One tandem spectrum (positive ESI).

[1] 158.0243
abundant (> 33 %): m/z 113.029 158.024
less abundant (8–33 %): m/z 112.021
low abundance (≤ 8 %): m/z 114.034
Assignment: Tentative composition C6H5FNO3+. RT 4.4 min.

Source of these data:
Sample origin: Cladosporium sp.
Medium: potato dextrose agar
Treatment: EGCG bioconversion by fungus
Project: 15 fungal isolates bioconversion EGCG
Keywords: flavan-3-ol B-ring fission analogues, Fuzhuan brick tea, dark teas, solid-state fermentation system, fungi, inclusion complexation
